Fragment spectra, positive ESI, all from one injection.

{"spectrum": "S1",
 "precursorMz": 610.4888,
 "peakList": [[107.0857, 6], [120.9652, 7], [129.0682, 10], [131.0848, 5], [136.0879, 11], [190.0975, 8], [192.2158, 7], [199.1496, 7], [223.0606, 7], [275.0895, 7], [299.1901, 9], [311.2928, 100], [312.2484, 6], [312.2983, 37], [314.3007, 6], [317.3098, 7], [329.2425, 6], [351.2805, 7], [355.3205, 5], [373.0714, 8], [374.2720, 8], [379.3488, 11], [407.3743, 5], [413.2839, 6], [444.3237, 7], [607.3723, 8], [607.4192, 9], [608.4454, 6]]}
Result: Low-mass fragments fit 131.0848 C10H11+, 107.0857 C8H11+. No formula scored well. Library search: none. Retention 9.5 min.

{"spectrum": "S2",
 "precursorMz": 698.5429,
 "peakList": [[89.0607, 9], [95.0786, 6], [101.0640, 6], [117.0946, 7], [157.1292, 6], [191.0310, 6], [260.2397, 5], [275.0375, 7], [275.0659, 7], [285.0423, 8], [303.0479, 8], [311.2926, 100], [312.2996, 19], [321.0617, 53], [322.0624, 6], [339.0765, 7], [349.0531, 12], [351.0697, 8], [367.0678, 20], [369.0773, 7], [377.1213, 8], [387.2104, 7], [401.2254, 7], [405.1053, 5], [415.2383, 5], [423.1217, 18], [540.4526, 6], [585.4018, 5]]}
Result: Tentative composition C36H76NO11+. This scan alone may not settle the call. Retention 9.4 min.

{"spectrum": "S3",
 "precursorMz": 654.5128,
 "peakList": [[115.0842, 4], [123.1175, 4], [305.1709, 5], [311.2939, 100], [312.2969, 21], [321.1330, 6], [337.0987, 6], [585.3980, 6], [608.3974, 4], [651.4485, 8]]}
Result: Tentative composition C34H72NO10+. Retention 9.5 min.
Peak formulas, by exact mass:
  m/z 311.2939 C20H39O2+
Structure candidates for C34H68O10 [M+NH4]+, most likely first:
  0.38 CCCCCCCCCCCCCCCCCC(=O)OCCOCCOCCOCCOCCOCCOCCOCCO
  0.62 not listed

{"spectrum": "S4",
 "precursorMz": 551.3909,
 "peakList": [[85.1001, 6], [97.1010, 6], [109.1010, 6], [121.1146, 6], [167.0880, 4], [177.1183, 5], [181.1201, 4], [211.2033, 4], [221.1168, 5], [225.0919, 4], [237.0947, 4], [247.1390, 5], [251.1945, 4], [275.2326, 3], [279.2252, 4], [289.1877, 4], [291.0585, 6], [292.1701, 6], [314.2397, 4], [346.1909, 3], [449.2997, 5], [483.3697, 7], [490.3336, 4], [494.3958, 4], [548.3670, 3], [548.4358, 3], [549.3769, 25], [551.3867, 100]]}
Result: Low-mass fragments fit 109.1010 C8H13+, 97.1010 C7H13+. No formula scored well. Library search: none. Retention 9.7 min.

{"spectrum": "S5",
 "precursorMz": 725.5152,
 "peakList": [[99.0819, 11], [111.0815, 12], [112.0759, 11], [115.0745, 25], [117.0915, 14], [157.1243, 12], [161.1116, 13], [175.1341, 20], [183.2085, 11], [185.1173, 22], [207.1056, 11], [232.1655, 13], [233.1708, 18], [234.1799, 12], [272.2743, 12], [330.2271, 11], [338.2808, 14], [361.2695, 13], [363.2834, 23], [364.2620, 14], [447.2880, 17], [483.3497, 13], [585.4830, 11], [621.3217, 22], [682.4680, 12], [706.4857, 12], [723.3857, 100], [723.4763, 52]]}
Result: Low-mass fragments fit 117.0915 C6H13O2+, 112.0759 C6H10NO+. No formula scored well. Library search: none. Retention 9.5 min.

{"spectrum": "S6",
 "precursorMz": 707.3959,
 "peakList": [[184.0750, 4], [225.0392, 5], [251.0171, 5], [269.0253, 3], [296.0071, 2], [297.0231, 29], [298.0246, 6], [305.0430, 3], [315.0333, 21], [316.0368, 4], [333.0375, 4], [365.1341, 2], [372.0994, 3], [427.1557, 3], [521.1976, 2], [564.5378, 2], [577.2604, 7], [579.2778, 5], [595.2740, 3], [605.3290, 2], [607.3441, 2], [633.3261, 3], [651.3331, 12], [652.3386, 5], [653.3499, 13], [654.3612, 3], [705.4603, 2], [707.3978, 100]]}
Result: Mass differences fit C4H8 to 651.3331. Tentative formulas, best first: C31H64O15P+ (92% of fragment height). If right, neutral C31H63O15P, [M+H]+. If C31H64O15P+: main product ions: 653.3499 C27H58O15P+, 651.3331 C27H56O15P+, 633.3261 C27H54O14P+, 607.3441 C26H56O13P+, 605.3290 C26H54O13P+, 595.2740 C23H48O15P+, 579.2778 C23H48O14P+, 577.2604 C23H46O14P+, 521.1976 C19H38O14P+, 427.1557 C13H32O13P+, 365.1341 C15H26O8P+, 297.0231 C12H9O9+, 269.0253 C4H14O11P+, 251.0171 C11H7O7+, 225.0392 C10H9O6+. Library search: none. Retention 9.7 min.

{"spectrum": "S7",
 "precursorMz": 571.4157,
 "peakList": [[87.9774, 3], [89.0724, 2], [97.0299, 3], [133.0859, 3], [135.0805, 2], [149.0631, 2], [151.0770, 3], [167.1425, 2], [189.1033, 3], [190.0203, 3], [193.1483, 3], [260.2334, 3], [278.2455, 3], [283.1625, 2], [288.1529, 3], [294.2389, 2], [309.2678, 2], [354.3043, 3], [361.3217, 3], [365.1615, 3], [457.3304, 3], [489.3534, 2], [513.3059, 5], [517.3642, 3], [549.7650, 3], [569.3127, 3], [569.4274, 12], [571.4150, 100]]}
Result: Low-mass fragments fit 135.0805 C9H11O+, 133.0859 C6H13O3+. Commonly read as 133.0859 (polyethylene glycol unit), though other structures fit. No formula scored well. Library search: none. Retention 9.5 min.

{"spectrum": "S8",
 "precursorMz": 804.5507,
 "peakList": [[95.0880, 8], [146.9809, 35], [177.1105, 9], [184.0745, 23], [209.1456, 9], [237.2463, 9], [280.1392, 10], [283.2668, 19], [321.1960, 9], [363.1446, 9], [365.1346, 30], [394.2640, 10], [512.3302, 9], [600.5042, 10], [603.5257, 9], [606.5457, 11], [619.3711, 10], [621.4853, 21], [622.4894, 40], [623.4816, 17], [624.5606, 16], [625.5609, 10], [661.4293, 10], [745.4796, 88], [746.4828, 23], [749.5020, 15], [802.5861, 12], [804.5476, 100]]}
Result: A weak lead: PC O-36:5;O, C44H80NO8P, [M+Na]+. Retention 9.6 min.
Peak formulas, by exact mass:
  m/z 745.4796 C41H71NaO8P+ loss of C3H9N
  m/z 622.4894 C35H70NNaO4P+
  m/z 619.3711 C33H57NaO7P+
  m/z 600.5042 C33H72NNaO4P+
  m/z 184.0745 C12H10NO+
  m/z 146.9809 C2H5NaO4P+

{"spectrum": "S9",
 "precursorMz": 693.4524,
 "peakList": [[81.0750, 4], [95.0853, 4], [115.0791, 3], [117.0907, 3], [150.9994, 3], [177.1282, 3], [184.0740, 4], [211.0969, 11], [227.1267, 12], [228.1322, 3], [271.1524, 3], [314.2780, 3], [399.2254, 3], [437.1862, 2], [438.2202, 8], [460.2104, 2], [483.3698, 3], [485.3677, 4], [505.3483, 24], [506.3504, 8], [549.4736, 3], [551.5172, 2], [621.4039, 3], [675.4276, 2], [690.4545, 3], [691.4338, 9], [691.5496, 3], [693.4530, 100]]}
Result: Tentative composition C37H66NaO10+. Retention 9.6 min.
Peak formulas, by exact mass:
  m/z 693.4530 precursor
  m/z 438.2202 C21H35NaO8+•
  m/z 271.1524 C14H23O5+
  m/z 227.1267 C12H19O4+
  m/z 211.0969 C11H15O4+
  m/z 150.9994 C5H4NaO4+
  m/z 117.0907 C6H13O2+
  m/z 95.0853 C7H11+

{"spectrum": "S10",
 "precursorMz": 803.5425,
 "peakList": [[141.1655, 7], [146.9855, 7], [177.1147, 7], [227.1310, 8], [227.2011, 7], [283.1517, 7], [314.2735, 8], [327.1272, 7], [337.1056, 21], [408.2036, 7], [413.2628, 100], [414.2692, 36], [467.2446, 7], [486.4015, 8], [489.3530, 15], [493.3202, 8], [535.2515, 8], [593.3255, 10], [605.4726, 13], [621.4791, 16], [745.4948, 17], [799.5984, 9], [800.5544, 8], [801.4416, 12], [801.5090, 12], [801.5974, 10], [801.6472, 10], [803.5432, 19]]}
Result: Tentative composition C48H76NaO8+. Retention 9.8 min.
Peak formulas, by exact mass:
  m/z 803.5432 precursor
  m/z 489.3530 C28H50NaO5+
  m/z 413.2628 C24H38NaO4+
  m/z 337.1056 C20H17O5+
  m/z 227.2011 C14H27O2+

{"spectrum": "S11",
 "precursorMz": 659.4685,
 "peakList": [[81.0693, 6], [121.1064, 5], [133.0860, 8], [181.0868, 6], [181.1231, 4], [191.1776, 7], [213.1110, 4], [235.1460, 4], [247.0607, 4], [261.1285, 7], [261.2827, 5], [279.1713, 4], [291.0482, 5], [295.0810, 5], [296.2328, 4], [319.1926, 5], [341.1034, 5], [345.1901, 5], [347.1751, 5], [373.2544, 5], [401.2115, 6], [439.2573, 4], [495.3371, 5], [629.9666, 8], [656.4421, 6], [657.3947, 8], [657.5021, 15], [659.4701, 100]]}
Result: Tentative composition C34H68NaO10+. Another ion of the same compound would help confirm this. Retention 9.5 min.

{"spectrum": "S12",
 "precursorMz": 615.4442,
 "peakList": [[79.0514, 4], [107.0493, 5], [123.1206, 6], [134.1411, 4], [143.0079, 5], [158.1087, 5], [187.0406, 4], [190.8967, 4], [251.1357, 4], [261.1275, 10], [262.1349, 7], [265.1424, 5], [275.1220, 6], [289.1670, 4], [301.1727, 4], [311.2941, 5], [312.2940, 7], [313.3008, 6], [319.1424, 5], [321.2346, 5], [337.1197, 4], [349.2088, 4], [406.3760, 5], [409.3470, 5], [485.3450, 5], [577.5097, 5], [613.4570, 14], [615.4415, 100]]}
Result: Low-mass fragments fit 107.0493 C7H7O+. No formula scored well. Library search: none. Retention 9.5 min.

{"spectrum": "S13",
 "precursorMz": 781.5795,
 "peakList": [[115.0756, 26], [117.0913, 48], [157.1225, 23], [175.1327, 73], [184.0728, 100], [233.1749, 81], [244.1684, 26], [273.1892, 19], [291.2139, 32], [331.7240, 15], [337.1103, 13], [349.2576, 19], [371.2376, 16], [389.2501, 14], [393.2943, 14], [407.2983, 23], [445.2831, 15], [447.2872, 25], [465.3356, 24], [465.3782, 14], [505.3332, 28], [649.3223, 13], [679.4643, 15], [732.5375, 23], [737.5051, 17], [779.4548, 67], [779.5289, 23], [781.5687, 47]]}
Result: Low-mass fragments fit 157.1225 C9H17O2+, 117.0913 C6H13O2+, 115.0756 C6H11O2+. No formula scored well. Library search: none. Retention 9.7 min.

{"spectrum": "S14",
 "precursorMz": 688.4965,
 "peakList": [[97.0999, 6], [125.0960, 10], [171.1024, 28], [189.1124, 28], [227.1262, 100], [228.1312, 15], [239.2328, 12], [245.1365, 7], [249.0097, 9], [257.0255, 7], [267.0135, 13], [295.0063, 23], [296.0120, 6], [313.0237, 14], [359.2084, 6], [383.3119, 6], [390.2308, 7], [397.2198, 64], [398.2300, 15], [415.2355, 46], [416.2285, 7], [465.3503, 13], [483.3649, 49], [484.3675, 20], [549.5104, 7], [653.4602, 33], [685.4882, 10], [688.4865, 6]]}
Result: The ion is C37H70NO10+. This scan alone may not settle the call. Retention 9.6 min.

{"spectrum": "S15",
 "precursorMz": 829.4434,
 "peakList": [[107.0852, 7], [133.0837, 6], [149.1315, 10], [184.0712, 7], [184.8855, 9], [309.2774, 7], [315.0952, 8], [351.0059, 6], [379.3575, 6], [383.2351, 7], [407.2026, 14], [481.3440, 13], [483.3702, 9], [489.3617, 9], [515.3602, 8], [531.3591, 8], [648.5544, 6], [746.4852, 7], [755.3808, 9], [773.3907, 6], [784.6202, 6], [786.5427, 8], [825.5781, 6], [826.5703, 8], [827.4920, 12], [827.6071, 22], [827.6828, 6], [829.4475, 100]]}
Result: Low-mass fragments fit 149.1315 C11H17+, 107.0852 C8H11+. No formula scored well. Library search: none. Retention 9.8 min.

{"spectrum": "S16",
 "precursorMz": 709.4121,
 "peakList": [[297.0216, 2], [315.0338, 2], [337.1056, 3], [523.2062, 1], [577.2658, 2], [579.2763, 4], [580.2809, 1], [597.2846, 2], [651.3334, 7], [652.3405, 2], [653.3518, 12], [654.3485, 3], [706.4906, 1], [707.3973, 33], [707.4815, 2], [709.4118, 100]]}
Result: Mass differences fit C4H8 to 653.3518. Tentative formulas, best first: C31H66O15P+ (74% of fragment height). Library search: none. Retention 9.7 min.

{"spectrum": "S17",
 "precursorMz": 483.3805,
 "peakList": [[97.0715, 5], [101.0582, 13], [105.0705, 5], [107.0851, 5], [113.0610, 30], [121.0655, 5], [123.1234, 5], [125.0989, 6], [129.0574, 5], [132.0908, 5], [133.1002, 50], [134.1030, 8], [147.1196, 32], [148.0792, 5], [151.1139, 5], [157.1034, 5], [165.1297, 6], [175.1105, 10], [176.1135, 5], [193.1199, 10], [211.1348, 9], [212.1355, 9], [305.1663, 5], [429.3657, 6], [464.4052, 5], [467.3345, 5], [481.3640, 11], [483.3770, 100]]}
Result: Low-mass fragments fit 133.1002 C10H13+, 107.0851 C8H11+. No formula scored well. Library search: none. Retention 9.8 min.

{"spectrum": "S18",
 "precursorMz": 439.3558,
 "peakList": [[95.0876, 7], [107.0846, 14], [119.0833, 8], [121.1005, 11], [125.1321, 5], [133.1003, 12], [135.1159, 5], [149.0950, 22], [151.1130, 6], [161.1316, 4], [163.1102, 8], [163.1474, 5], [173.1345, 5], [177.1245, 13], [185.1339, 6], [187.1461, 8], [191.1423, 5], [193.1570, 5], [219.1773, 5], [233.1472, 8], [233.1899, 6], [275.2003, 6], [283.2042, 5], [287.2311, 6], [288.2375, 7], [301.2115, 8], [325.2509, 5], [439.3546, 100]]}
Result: The ion is C30H47O2+. Retention 9.7 min.

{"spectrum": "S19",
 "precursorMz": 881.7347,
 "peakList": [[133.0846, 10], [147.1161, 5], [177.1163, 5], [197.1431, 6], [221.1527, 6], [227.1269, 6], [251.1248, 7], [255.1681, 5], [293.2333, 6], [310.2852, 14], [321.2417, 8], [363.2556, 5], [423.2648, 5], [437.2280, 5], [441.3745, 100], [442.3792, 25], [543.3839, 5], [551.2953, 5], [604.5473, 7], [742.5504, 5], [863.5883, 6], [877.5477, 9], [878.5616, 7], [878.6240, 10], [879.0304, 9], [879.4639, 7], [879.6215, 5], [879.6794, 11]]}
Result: Tentative composition C60H97O4+. This scan alone may not settle the call. Retention 9.5 min.

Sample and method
Sample origin: Homo sapiens
Acquired on: maXis
Study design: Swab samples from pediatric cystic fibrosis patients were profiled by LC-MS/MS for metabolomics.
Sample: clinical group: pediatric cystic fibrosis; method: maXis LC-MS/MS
Dataset: Pediatric CF samples
